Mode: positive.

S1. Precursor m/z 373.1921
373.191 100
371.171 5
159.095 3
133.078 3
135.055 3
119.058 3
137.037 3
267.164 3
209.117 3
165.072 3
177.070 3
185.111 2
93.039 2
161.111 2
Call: Tentative composition C24H25N2O2+. This ion alone may not settle the call. RT = 222 s

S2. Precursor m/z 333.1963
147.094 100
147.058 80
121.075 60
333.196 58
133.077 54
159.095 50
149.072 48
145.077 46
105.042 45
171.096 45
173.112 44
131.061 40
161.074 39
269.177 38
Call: Unassigned. RT = 222 s

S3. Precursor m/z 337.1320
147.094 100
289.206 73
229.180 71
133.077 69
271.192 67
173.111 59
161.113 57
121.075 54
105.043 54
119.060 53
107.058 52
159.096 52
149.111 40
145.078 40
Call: Low-mass fragments fit 119.060 C7H7N2+. RT = 244 s

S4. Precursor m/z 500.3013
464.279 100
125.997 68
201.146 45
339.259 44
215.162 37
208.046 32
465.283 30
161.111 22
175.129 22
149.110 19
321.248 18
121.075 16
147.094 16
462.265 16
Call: Precursor loses 2 H2O to 464.279. RT = 234 s

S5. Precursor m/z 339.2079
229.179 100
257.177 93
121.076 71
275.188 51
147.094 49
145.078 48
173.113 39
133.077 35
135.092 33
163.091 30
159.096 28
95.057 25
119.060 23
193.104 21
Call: Low-mass fragments fit 121.076 C7H9N2+, 119.060 C7H7N2+. RT = 241 s

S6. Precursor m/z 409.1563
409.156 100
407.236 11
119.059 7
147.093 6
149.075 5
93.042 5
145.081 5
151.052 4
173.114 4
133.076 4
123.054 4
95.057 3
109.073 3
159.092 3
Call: No annotation. RT = 253 s

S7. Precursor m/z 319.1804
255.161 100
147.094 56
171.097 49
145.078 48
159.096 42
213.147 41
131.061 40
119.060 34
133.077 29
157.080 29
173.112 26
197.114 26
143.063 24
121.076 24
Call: Low-mass fragments fit 131.061 C8H7N2+, 121.076 C7H9N2+. RT = 219 s

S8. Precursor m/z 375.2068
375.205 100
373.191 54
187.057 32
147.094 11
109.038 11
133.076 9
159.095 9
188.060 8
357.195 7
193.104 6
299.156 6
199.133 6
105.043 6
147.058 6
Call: Precursor loses H2O to 357.195. RT = 249 s

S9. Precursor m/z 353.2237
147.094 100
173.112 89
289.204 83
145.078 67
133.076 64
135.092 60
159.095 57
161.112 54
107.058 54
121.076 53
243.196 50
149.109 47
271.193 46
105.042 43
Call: Low-mass fragments fit 121.076 C7H9N2+. RT = 219 s

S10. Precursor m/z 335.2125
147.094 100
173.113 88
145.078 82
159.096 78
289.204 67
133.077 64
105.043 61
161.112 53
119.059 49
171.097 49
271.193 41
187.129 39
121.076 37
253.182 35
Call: Low-mass fragments fit 121.076 C7H9N2+. RT = 229 s

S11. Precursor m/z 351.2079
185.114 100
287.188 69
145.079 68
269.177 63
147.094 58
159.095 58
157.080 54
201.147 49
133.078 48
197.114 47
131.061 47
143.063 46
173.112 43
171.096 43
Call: Low-mass fragments fit 131.061 C8H7N2+. RT = 226 s

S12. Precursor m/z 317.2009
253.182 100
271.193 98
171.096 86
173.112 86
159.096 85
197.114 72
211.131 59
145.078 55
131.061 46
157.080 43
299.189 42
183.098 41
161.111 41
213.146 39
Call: Precursor loses H2O to 299.189. RT = 236 s

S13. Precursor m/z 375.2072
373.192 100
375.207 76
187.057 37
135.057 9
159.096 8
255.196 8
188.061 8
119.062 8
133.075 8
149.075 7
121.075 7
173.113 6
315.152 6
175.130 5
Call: Tentative composition C24H27N2O2+. RT = 251 s

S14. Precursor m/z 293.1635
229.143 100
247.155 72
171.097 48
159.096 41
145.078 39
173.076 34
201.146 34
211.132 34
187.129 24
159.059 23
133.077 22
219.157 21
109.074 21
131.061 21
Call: Not annotated. RT = 218 s

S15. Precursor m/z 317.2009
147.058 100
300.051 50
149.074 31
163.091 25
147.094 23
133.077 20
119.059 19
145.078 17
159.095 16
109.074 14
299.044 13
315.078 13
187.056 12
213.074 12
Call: No annotation. RT = 250 s

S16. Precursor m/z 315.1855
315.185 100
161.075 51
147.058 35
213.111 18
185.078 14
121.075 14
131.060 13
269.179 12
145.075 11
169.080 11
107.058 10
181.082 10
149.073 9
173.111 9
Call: Precursor loses CH2O2 to 269.179. Low-mass fragments fit 131.060 C8H7N2+. RT = 255 s

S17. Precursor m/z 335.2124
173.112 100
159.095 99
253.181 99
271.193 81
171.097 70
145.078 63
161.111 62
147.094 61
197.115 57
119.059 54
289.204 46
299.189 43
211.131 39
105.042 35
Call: Precursor loses 2 H2O to 299.189. RT = 237 s

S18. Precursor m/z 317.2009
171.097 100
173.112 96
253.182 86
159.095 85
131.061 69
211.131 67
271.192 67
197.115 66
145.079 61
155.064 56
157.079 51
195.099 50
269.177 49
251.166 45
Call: Unassigned. RT = 238 s

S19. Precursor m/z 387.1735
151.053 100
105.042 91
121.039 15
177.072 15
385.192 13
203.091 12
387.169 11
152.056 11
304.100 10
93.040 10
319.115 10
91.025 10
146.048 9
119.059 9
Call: Unknown. RT = 256 s

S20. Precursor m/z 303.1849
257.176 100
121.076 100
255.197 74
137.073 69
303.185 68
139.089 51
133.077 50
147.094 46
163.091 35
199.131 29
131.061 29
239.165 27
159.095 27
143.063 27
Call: Low-mass fragments fit 131.061 C8H7N2+, 121.076 C7H9N2+. RT = 275 s

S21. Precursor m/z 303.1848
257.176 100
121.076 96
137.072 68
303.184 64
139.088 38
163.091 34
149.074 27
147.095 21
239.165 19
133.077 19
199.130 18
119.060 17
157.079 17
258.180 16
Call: Low-mass fragments fit 121.076 C7H9N2+. RT = 273 s

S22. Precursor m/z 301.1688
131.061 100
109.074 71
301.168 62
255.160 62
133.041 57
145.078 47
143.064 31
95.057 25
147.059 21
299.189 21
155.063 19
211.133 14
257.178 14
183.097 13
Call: Precursor loses CO2 to 257.178. RT = 272 s

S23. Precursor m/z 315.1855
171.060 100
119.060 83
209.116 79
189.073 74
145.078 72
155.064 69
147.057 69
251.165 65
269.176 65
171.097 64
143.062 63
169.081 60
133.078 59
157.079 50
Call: Low-mass fragments fit 119.060 C7H7N2+. RT = 234 s

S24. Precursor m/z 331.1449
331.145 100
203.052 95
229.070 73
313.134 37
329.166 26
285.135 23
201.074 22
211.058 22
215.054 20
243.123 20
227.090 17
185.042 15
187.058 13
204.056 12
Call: Precursor loses H2O to 313.134. RT = 257 s

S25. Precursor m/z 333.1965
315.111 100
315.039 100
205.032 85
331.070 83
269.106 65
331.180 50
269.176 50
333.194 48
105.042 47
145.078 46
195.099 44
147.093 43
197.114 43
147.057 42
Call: Not annotated. RT = 225 s

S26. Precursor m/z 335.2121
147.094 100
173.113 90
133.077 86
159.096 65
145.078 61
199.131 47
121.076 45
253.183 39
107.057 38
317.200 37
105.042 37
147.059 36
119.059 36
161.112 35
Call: Precursor loses H2O to 317.200. Low-mass fragments fit 121.076 C7H9N2+. RT = 250 s

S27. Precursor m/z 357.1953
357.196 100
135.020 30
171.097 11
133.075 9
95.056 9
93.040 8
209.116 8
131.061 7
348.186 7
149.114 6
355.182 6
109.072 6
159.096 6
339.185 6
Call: Precursor loses H2O to 339.185. Low-mass fragments fit 131.061 C8H7N2+. RT = 274 s

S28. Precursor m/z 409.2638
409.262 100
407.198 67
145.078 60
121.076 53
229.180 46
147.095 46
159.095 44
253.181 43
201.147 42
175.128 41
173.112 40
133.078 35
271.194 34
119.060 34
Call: Low-mass fragments fit 121.076 C7H9N2+. RT = 218 s

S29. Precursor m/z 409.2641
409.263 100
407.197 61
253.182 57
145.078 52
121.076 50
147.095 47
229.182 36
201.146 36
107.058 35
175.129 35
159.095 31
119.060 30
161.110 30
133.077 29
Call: Low-mass fragments fit 121.076 C7H9N2+. RT = 217 s

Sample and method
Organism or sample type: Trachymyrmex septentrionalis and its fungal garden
Mass spectrometer: impact HD
Extract: dichloromethane:methanol 2:1
Material: fungus garden
Latitude and longitude as deposited: 39.75 N, 74.58 W
Chamber: bottom
Title: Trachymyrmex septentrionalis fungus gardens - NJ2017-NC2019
